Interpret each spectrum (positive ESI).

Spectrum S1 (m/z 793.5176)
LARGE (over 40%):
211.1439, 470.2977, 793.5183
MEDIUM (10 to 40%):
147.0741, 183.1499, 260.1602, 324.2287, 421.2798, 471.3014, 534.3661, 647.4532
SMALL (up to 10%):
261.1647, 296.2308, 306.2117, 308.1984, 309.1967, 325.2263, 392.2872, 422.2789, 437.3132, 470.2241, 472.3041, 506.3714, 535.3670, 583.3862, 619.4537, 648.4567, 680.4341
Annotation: Tentative composition C39H69N8O9+. Confidence 0.59. Eluted at 4.7 min.
Peaks: 793.5183 = C39H69N8O9+ (precursor); 534.3661 = C28H48N5O5+; 470.2241 = C20H32N5O8+; 422.2789 = C26H36N3O2+; 325.2263 = C21H29N2O+; 211.1439 = C11H19N2O2+

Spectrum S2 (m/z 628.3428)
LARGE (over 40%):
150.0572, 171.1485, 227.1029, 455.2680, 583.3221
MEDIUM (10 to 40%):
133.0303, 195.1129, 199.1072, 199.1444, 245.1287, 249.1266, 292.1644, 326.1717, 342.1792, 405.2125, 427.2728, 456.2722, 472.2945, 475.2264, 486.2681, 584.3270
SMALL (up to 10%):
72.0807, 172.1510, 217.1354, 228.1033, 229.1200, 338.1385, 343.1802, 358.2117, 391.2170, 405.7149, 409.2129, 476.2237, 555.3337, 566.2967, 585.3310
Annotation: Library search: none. No confident formula. Neutral losses: CH3NO to 583.3221. Small ions: 72.0807 C4H10N+. Eluted at 4.7 min.

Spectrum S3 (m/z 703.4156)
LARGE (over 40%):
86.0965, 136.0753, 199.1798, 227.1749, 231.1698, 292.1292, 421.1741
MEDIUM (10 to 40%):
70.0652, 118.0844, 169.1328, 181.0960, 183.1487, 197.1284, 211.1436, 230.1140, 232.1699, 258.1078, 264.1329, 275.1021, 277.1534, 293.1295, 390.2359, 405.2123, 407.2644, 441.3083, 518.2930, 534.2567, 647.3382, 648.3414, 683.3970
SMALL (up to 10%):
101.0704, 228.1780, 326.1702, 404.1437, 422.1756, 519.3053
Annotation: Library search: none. No confident formula. Small ions: 101.0704 C4H9N2O+, 86.0965 C5H12N+, 70.0652 C4H8N+. Eluted at 5.1 min.

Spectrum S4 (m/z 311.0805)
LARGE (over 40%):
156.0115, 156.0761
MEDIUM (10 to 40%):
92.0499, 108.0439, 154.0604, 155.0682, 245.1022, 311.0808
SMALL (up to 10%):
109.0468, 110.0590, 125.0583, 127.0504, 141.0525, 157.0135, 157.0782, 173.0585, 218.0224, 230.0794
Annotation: [M+H]+ of C12H14N4O4S, probably Sulfadimethoxine, COc1cc(NS(=O)(=O)c2ccc(N)cc2)nc(OC)n1. Class: Benzene and substituted derivatives. Confidence 0.79. Eluted at 4.4 min.
Peaks: 311.0808 = C12H15N4O4S+ (precursor); 245.1022 = C12H13N4O2+ (H2O2S lost); 218.0224 = C6H8N3O4S+ from *S(=O)(=O)Nc1cc(OC)nc(OC)n1; 156.0761 = C6H10N3O2+ from *Nc1cc(OC)nc(OC)n1; 156.0115 = C6H6NO2S+ from *S(=O)(=O)c1ccc(N)cc1; 155.0682 = C6H9N3O2+•; 154.0604 = C6H8N3O2+ from *Nc1cc(OC)nc(OC)n1; 108.0439 = C6H6NO+; 92.0499 = C6H6N+ from *c1ccc(N)cc1
Chance of each structure for C12H14N4O4S [M+H]+: Sulfadimethoxine, COc1cc(NS(=O)(=O)c2ccc(N)cc2)nc(OC)n1 0.79; sulphamoprine, COc1cc(OC)nc(NS(=O)(=O)c2ccc(N)cc2)n1 0.09; Sulfadoxine, COc1ncnc(NS(=O)(=O)c2ccc(N)cc2)c1OC 0.05; other 0.07

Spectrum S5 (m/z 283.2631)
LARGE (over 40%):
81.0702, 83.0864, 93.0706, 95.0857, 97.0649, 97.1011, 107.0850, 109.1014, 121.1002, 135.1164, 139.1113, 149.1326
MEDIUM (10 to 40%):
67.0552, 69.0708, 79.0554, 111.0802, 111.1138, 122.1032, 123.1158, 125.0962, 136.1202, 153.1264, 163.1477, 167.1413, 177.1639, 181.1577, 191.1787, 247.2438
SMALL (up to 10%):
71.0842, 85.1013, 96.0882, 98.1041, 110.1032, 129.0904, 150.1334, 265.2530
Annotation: Ion C18H35O2+, likely [M+H]+ of C18H34O2; structure open. Class: Fatty Acyls. Confidence 0.86. Eluted at 7.7 min.
Peaks: 265.2530 = C18H33O+ (H2O lost); 181.1577 = C12H21O+; 153.1264 = C10H17O+; 149.1326 = C11H17+; 139.1113 = C9H15O+; 135.1164 = C10H15+; 129.0904 = C7H13O2+; 125.0962 = C8H13O+; 123.1158 = C9H15+; 121.1002 = C9H13+; 111.0802 = C7H11O+; 109.1014 = C8H13+; 107.0850 = C8H11+; 97.1011 = C7H13+; 97.0649 = C6H9O+; 95.0857 = C7H11+; 93.0706 = C7H9+; 85.1013 = C6H13+; 81.0702 = C6H9+

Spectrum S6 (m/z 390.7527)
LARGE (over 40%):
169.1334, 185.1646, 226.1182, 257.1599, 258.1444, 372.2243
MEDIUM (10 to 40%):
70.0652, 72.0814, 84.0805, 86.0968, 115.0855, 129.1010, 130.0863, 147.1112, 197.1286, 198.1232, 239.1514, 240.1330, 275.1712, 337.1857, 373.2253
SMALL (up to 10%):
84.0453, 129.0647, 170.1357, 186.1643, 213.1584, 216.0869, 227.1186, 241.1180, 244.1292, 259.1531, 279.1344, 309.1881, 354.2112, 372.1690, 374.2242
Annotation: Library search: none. No confident formula. Small ions: 169.1334 C9H17N2O+, 130.0863 C6H12NO2+, 129.0647 C5H9N2O2+, 115.0855 C5H11N2O+, 86.0968 C5H12N+, 84.0805 C5H10N+, 72.0814 C4H10N+, 70.0652 C4H8N+. Eluted at 3.3 min.

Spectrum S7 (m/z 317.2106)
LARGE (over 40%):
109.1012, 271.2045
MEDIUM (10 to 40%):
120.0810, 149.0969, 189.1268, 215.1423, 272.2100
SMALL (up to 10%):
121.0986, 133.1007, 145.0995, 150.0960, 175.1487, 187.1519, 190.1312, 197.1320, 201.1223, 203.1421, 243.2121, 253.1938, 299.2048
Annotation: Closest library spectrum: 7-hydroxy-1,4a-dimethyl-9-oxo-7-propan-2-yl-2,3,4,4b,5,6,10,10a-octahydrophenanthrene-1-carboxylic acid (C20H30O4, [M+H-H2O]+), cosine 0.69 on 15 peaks; too weak to name it. Formula candidates: C20H29O3+ (55% of fragment height). Under C20H29O3+: main product ions: 271.2045 C19H27O+, 253.1938 C19H25+, 215.1423 C15H19O+, 203.1421 C14H19O+, 189.1268 C13H17O+, 175.1487 C13H19+, 109.1012 C8H13+. Neutral losses: CH2O2 to 271.2045. Eluted at 6.9 min.

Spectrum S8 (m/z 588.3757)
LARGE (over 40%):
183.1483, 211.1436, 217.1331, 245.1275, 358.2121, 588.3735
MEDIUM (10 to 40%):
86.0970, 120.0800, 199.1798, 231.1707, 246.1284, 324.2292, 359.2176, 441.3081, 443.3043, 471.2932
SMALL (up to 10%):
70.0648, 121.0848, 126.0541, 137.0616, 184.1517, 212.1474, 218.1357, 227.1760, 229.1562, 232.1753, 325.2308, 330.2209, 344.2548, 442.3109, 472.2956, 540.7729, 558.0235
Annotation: [M+H]+ of C31H49N5O6; a weak lead is CCC(C)C(NC(=O)C1CCCN1C(=O)C(N)Cc1ccccc1)C(=O)NC(CC(C)C)C(=O)NC(C(=O)O)C(C)C or something close to it. Class: Polypeptides. Confidence 0.52. Eluted at 4.6 min.
Peaks: 588.3735 = C31H50N5O6+ (precursor); 471.2932 = C26H39N4O4+; 443.3043 = C30H39N2O+; 358.2121 = C20H28N3O3+; 245.1275 = C14H17N2O2+; 231.1707 = C11H23N2O3+; 227.1760 = C12H23N2O2+; 217.1331 = C13H17N2O+; 211.1436 = C11H19N2O2+; 199.1798 = C11H23N2O+; 183.1483 = C10H19N2O+; 126.0541 = C6H8NO2+; 120.0800 = C8H10N+; 86.0970 = C5H12N+; 70.0648 = C4H8N+
Chance of each structure for C31H49N5O6 [M+H]+: CCC(C)C(NC(=O)C(NC(=O)C1CCCN1C(=O)C(N)Cc1ccccc1)C(C)CC)C(=O)NC(C(=O)O)C(C)C 0.15; CCC(C)C(NC(=O)C1CCCN1C(=O)C(N)Cc1ccccc1)C(=O)NC(CC(C)C)C(=O)NC(C(=O)O)C(C)C 0.04; other 0.81

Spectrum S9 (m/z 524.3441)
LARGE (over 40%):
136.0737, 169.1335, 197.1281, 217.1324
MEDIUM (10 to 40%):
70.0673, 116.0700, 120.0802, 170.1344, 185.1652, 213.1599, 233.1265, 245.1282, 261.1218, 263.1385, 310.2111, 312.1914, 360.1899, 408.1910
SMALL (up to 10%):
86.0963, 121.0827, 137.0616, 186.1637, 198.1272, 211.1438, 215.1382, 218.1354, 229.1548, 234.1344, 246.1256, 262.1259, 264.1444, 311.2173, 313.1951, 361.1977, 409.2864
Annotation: [M+H]+ of C26H45N5O6; a weak lead is CC(C)CC(NC(=O)C(N)C(C)C)C(=O)N1CCCC1C(=O)NC(C(=O)N1CCCC1C(=O)O)C(C)C or something close to it. Class: Polypeptides. Confidence 0.51. Eluted at 3.9 min.
Peaks: 312.1914 = C15H26N3O4+; 310.2111 = C16H28N3O3+; 263.1385 = C14H19N2O3+; 261.1218 = C14H17N2O3+; 246.1256 = C18H16N+; 245.1282 = C14H17N2O2+; 217.1324 = C13H17N2O+; 215.1382 = C10H19N2O3+; 213.1599 = C11H21N2O2+; 211.1438 = C11H19N2O2+; 198.1272 = C14H16N+; 197.1281 = C10H17N2O2+; 185.1652 = C10H21N2O+; 169.1335 = C9H17N2O+; 136.0737 = C6H8N4+•; 120.0802 = C8H10N+; 116.0700 = C5H10NO2+; 86.0963 = C5H12N+
Chance of each structure for C26H45N5O6 [M+H]+: CC(C)CC(NC(=O)C(N)C(C)C)C(=O)N1CCCC1C(=O)NC(C(=O)N1CCCC1C(=O)O)C(C)C 0.15; other 0.85

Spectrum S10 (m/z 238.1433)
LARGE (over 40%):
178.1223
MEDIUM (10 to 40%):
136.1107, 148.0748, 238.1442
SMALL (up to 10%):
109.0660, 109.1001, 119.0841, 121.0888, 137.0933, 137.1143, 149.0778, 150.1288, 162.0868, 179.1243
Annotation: Ion C13H20NO3+, likely [M+H]+ of C13H19NO3; structure open. This scan alone may not settle the call. Confidence 0.83. Eluted at 5.4 min.
Peaks: 238.1442 = C13H20NO3+ (precursor); 178.1223 = C11H16NO+ (C2H4O2 lost); 148.0748 = C9H10NO+ (C4H10O2 lost); 136.1107 = C9H14N+

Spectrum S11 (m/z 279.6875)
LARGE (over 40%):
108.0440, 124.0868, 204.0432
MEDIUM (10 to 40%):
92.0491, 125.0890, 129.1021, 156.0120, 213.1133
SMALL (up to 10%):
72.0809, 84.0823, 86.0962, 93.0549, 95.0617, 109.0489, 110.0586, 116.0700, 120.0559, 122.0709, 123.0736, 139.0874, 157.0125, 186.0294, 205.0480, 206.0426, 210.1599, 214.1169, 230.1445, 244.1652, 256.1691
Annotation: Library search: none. No confident formula. Eluted at 3.0 min.

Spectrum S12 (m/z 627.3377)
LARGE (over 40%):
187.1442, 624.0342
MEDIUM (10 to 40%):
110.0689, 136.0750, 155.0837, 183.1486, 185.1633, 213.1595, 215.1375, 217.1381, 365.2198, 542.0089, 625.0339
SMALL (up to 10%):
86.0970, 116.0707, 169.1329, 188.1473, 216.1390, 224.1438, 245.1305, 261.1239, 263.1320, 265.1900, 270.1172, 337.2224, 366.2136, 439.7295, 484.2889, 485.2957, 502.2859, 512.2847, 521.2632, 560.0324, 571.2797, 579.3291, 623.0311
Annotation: Tentative composition C30H52NaO12+. This scan alone may not settle the call. Much of the strong signal is not assigned to this ion. Eluted at 4.2 min.

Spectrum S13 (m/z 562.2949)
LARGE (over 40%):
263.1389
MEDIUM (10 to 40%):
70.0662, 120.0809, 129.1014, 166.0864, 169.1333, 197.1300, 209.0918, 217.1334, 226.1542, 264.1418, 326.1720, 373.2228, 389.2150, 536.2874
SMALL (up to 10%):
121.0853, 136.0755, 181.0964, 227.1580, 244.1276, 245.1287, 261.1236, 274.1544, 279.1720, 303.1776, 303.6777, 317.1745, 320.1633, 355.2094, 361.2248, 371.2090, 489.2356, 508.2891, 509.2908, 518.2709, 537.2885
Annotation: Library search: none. No confident formula. Small ions: 169.1333 C9H17N2O+, 166.0864 C9H12NO2+, 136.0755 C8H10NO+, 120.0809 C8H10N+. Eluted at 4.2 min.

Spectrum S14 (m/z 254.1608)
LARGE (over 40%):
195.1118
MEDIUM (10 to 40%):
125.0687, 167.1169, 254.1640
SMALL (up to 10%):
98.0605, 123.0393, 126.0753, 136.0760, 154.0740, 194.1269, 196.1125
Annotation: [M+H]+ of C11H19N5O2; a weak lead is Verpacamide A, NC(N)=NCCCC1NC(=O)C2CCCN2C1=O or something close to it. Class: Carboxylic acids and derivatives. Confidence 0.68. Eluted at 0.5 min.
Peaks: 195.1118 = C10H15N2O2+ (CH5N3 lost); 167.1169 = C9H15N2O+ (C2H5N3O lost); 136.0760 = C8H10NO+; 98.0605 = C5H8NO+
Chance of each structure for C11H19N5O2 [M+H]+: Verpacamide A, NC(N)=NCCCC1NC(=O)C2CCCN2C1=O 0.68; other 0.32

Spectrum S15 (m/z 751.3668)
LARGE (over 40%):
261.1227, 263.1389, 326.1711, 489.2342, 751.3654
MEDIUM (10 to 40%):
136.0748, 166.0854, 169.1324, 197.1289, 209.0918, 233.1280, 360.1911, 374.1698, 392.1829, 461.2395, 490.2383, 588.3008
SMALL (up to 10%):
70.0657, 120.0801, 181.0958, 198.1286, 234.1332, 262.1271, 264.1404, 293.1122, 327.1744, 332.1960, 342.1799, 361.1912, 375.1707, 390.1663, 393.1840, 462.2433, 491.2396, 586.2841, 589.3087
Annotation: [M+H]+ of C38H50N6O10; probably CC(C)C(NC(=O)C1CCCN1C(=O)C(N)Cc1ccc(O)cc1)C(=O)NC(CCC(=O)O)C(=O)N1CCCC1C(=O)NC(Cc1ccccc1)C(=O)O or a near isomer. Class: Carboxylic acids and derivatives. Confidence 0.78. Eluted at 4.1 min.
Peaks: 751.3654 = C38H51N6O10+ (precursor); 588.3008 = C29H42N5O8+; 374.1698 = C19H24N3O5+; 360.1911 = C19H26N3O4+; 342.1799 = C19H24N3O3+; 326.1711 = C15H24N3O5+; 263.1389 = C14H19N2O3+; 261.1227 = C14H17N2O3+; 233.1280 = C13H17N2O2+; 209.0918 = C10H13N2O3+; 197.1289 = C10H17N2O2+; 181.0958 = C9H13N2O2+; 169.1324 = C9H17N2O+; 166.0854 = C9H12NO2+; 136.0748 = C8H10NO+; 120.0801 = C8H10N+; 70.0657 = C4H8N+
Chance of each structure for C38H50N6O10 [M+H]+: CC(C)C(NC(=O)C1CCCN1C(=O)C(N)Cc1ccc(O)cc1)C(=O)NC(CCC(=O)O)C(=O)N1CCCC1C(=O)NC(Cc1ccccc1)C(=O)O 0.78; other 0.22

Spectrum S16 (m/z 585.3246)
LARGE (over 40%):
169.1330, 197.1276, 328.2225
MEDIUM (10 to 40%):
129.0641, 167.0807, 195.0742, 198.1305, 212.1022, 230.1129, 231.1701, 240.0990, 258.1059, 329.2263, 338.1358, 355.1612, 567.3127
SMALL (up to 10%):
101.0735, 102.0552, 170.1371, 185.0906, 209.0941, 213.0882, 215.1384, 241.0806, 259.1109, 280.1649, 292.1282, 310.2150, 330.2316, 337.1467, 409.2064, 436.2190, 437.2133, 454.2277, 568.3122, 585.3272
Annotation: [M+H]+ of C26H44N6O9; a weak lead is CC(C)CC(NC(=O)C(NC(=O)C1CCCN1C(=O)C(CCC(=O)O)NC(=O)C(N)CCC(N)=O)C(C)C)C(=O)O or something close to it. Class: Carboxylic acids and derivatives. Confidence 0.50. Eluted at 3.5 min.
Peaks: 585.3272 = C26H45N6O9+ (precursor); 567.3127 = C26H43N6O8+ (H2O lost); 454.2277 = C20H32N5O7+; 436.2190 = C20H30N5O6+; 409.2064 = C19H29N4O6+; 355.1612 = C15H23N4O6+; 338.1358 = C17H22O7+•; 328.2225 = C16H30N3O4+; 310.2150 = C21H28NO+; 241.0806 = C10H13N2O5+; 231.1701 = C11H23N2O3+; 230.1129 = C9H16N3O4+; 213.0882 = C10H9N6+; 212.1022 = C9H14N3O3+; 197.1276 = C10H17N2O2+; 185.0906 = C8H13N2O3+; 169.1330 = C9H17N2O+; 167.0807 = C8H11N2O2+
Chance of each structure for C26H44N6O9 [M+H]+: CC(C)CC(NC(=O)C(NC(=O)C1CCCN1C(=O)C(CCC(=O)O)NC(=O)C(N)CCC(N)=O)C(C)C)C(=O)O 0.34; other 0.66

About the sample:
Source given for the study: food metagenome
Instrument: maXis
Material: food and beverage
Extract: ethanol
Method: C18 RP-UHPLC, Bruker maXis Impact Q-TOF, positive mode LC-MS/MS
Project: Global Foodomics dataset 3500
